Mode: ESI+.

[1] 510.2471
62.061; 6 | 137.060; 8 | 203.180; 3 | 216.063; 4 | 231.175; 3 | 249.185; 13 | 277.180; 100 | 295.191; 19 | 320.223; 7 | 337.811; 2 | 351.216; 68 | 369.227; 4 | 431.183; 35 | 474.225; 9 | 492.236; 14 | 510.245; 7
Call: Mass differences fit H2O to 492.236. Candidate ion formulas, none certain: C22H41NO10P+ (score 0.61, explains 90%); C27H37NNaO7+ (score 0.32, explains 88%). If C22H41NO10P+: fragment formulas: 492.236 C22H39NO9P+, 474.225 C22H37NO8P+, 431.183 C20H32O8P+, 369.227 C20H33O6+, 351.216 C20H31O5+, 320.223 C19H30NO3+, 295.191 C17H27O4+, 277.180 C17H25O3+, 249.185 C16H25O2+, 137.060 C8H9O2+, 62.061 C2H8NO+. It comes off at 5.6 min.

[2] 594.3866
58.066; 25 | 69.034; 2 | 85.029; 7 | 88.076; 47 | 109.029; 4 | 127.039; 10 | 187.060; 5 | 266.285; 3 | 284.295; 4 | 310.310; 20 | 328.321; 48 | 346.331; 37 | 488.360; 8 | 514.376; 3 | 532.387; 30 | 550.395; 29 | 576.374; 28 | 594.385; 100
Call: Candidate ion formulas, none certain: C29H56NO11+ (score 0.57, explains 93%). If right, neutral C29H55NO11, [M+H]+. If C29H56NO11+: fragments: 576.374 C29H54NO10+, 550.395 C28H56NO9+, 532.387 C28H54NO8+, 514.376 C28H52NO7+, 488.360 C26H50NO7+, 346.331 C20H44NO3+, 328.321 C20H42NO2+, 310.310 C20H40NO+, 284.295 C18H38NO+, 266.285 C18H36N+, 187.060 C8H11O5+, 127.039 C6H7O3+, 109.029 C6H5O2+, 88.076 C4H10NO+, 85.029 C4H5O2+, 69.034 C4H5O+, 58.066 C3H8N+. It comes off at 5.5 min.

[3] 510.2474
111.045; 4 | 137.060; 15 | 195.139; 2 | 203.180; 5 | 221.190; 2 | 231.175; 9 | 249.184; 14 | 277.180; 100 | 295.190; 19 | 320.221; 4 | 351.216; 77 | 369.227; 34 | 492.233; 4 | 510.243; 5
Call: Candidate ion formulas, none certain: C29H36NO7+ (score 0.64, explains 88%). If right, neutral C29H35NO7, [M+H]+. If C29H36NO7+: fragment formulas: 351.216 C20H31O5+, 295.190 C17H27O4+, 277.180 C17H25O3+, 231.175 C16H23O+, 203.180 C15H23+, 137.060 C8H9O2+. It comes off at 5.5 min.

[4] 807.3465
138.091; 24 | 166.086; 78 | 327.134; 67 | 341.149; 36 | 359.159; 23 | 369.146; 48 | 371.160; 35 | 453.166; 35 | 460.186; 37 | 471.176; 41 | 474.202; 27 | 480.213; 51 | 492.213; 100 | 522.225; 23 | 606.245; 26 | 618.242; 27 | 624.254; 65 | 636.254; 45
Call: Tentatively C=CC1=C(C)C(Cc2[nH]c(C3c4[nH]c(Cc5[nH]c(C=O)c(C)c5CCOC5OC(CO)C(O)C(O)C5O)c(C)c4C(=O)C3C(=O)OC)c(CCC(=O)O)c2C)NC1=O or a related isomer (C41H50N4O13, [M+H]+). Confidence 0.51. It comes off at 5.4 min.
Possible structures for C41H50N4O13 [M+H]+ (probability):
- C=CC1=C(C)C(Cc2[nH]c(C3c4[nH]c(Cc5[nH]c(C=O)c(C)c5CCOC5OC(CO)C(O)C(O)C5O)c(C)c4C(=O)C3C(=O)OC)c(CCC(=O)O)c2C)NC1=O 0.30
- none of these 0.70
Peak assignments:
- 636.254 C30H40N2O13+•
- 624.254 C29H40N2O13+•
- 618.242 C30H38N2O12+•
- 606.245 C32H36N3O9+
- 522.225 C28H32N3O7+
- 492.213 C27H30N3O6+
- 480.213 C26H30N3O6+
- 474.202 C27H28N3O5+
- 471.176 C24H27N2O8+
- 460.186 C26H26N3O5+
- 453.166 C24H25N2O7+
- 371.160 C20H23N2O5+
- 369.146 C20H21N2O5+
- 359.159 C19H23N2O5+
- 341.149 C19H21N2O4+
- 327.134 C18H19N2O4+
- 166.086 C9H12NO2+
- 138.091 C8H12NO+

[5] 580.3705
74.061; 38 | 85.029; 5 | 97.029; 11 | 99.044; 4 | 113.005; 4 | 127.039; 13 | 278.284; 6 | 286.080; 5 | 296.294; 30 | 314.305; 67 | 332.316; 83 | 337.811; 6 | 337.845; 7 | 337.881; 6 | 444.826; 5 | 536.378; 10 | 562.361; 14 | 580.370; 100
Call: Mass differences fit H2O to 562.361. By mass alone: 127.039 C6H7O3+, 99.044 C5H7O2+, 97.029 C5H5O2+, 85.029 C4H5O2+, 74.061 C3H8NO+. It comes off at 5.6 min.

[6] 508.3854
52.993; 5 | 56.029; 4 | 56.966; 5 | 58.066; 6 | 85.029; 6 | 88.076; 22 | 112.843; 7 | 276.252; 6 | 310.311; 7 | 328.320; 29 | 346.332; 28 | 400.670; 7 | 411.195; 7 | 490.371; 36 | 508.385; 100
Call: Tentative composition C26H54NO8+. This scan alone may not settle the call. Confidence 0.73. It comes off at 5.4 min.
Peak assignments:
- 508.385 C26H54NO8+ precursor
- 346.332 C20H44NO3+
- 328.320 C20H42NO2+
- 310.311 C20H40NO+
- 88.076 C4H10NO+
- 85.029 C4H5O2+
- 58.066 C3H8N+

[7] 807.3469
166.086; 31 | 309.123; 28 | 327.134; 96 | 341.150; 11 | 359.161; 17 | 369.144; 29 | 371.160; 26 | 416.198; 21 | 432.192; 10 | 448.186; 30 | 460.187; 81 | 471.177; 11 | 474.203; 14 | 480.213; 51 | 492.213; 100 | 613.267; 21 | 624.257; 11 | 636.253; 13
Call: Tentatively C=CC1=C(C)C(Cc2[nH]c(C3c4[nH]c(Cc5[nH]c(C=O)c(C)c5CCOC5OC(CO)C(O)C(O)C5O)c(C)c4C(=O)C3C(=O)OC)c(CCC(=O)O)c2C)NC1=O or a related isomer (C41H50N4O13, [M+H]+). Class: Tetrapyrroles and derivatives. Confidence 0.58. It comes off at 5.4 min.
Possible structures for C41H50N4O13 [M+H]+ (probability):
- C=CC1=C(C)C(Cc2[nH]c(C3c4[nH]c(Cc5[nH]c(C=O)c(C)c5CCOC5OC(CO)C(O)C(O)C5O)c(C)c4C(=O)C3C(=O)OC)c(CCC(=O)O)c2C)NC1=O 0.58
- none of these 0.42
Peak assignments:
- 636.253 C30H40N2O13+•
- 624.257 C32H38N3O10+
- 492.213 C27H30N3O6+
- 480.213 C26H30N3O6+
- 474.203 C27H28N3O5+
- 471.177 C24H27N2O8+
- 460.187 C26H26N3O5+
- 448.186 C25H26N3O5+
- 432.192 C25H26N3O4+
- 416.198 C25H26N3O3+
- 371.160 C20H23N2O5+
- 369.144 C20H21N2O5+
- 359.161 C19H23N2O5+
- 341.150 C19H21N2O4+
- 327.134 C18H19N2O4+
- 309.123 C18H17N2O3+
- 166.086 C9H12NO2+

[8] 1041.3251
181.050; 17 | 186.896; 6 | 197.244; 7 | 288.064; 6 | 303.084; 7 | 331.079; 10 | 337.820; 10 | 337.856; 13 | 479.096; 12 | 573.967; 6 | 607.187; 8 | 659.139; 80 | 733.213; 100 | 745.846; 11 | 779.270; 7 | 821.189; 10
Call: C50H57O24+; most likely C25H28O12 as [2M+H]+. No structure assigned. Another ion of the same compound would help confirm this. Confidence 0.73. It comes off at 5.5 min.
Peak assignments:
- 779.270 C44H43O13+
- 733.213 C38H37O15+
- 659.139 C34H27O14+
- 607.187 C25H35O17+
- 479.096 C25H19O10+
- 181.050 C9H9O4+

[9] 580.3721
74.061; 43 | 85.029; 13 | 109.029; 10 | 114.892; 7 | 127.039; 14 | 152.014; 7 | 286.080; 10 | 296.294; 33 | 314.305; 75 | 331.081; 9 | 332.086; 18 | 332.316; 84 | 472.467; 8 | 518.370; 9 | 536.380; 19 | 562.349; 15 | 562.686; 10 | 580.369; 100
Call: By mass alone: 127.039 C6H7O3+, 109.029 C6H5O2+, 85.029 C4H5O2+, 74.061 C3H8NO+. It comes off at 5.5 min.

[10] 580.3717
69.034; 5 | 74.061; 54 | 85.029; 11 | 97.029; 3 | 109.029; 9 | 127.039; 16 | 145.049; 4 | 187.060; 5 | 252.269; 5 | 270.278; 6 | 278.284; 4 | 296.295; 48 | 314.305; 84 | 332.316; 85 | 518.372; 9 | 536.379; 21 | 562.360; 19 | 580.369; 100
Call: By mass alone: 127.039 C6H7O3+, 109.029 C6H5O2+, 85.029 C4H5O2+, 74.061 C3H8NO+, 69.034 C4H5O+. It comes off at 5.5 min.

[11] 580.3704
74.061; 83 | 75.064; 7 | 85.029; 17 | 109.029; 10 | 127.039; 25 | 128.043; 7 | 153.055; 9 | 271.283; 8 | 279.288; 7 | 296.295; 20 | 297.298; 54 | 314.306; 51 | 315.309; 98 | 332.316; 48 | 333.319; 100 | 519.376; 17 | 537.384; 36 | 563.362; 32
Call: By mass alone: 153.055 C8H9O3+, 127.039 C6H7O3+, 109.029 C6H5O2+, 85.029 C4H5O2+, 74.061 C3H8NO+. It comes off at 5.5 min.

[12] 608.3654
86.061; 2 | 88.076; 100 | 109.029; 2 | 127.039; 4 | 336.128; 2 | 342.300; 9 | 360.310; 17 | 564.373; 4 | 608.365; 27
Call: Tentative composition C29H54NO12+. Another ion of the same compound would help confirm this. Confidence 0.52. It comes off at 5.4 min.
Peak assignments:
- 608.365 C29H54NO12+ precursor
- 360.310 C20H42NO4+
- 342.300 C20H40NO3+
- 88.076 C4H10NO+

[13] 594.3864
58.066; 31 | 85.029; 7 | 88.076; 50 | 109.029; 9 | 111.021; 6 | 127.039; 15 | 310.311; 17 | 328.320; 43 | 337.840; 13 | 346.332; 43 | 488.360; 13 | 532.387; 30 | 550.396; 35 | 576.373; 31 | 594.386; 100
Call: Mass differences fit CO2 to 550.396. By mass alone: 127.039 C6H7O3+, 109.029 C6H5O2+, 88.076 C4H10NO+, 85.029 C4H5O2+. It comes off at 5.5 min.

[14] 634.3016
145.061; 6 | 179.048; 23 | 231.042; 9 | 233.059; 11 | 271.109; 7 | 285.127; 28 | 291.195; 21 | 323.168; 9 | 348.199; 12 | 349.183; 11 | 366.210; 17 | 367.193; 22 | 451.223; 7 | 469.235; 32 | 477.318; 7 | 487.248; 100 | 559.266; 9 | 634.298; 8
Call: C28H48N3O11S+; most likely C28H47N3O11S as [M+H]+. No structure assigned. Class: Carboxylic acids and derivatives. Confidence 0.78. It comes off at 5.5 min.
Peak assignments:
- 634.298 C28H48N3O11S+ precursor
- 487.248 C23H39N2O7S+
- 477.318 C23H45N2O8+
- 469.235 C26H33N2O6+
- 451.223 C26H31N2O5+
- 366.210 C20H32NO3S+
- 348.199 C20H30NO2S+
- 323.168 C18H27O3S+
- 179.048 C5H11N2O3S+
- 145.061 C5H9N2O3+

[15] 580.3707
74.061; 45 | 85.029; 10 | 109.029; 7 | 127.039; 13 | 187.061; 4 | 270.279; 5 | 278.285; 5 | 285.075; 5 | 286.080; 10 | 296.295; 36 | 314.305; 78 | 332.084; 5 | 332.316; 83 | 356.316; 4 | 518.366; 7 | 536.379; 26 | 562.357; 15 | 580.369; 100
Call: Candidate ion formulas, none certain: C28H54NO11+ (score 0.69, explains 89%). If right, neutral C28H53NO11, [M+H]+. If C28H54NO11+: fragments: 562.357 C28H52NO10+, 536.379 C27H54NO9+, 356.316 C21H42NO3+, 332.316 C19H42NO3+, 314.305 C19H40NO2+, 296.295 C19H38NO+, 285.075 C16H13O5+, 278.285 C19H36N+, 270.279 C17H36NO+, 187.061 C8H11O5+, 127.039 C6H7O3+, 109.029 C6H5O2+, 85.029 C4H5O2+, 74.061 C3H8NO+. It comes off at 5.5 min.

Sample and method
Organism or sample type: Goeppertia ornata
MS platform: Orbitrap Fusion
Study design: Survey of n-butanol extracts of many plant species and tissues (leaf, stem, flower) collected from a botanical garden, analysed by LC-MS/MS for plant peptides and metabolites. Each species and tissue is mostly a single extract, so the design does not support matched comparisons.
Material: leaf
Setting: botanical garden, adult live plants
Project: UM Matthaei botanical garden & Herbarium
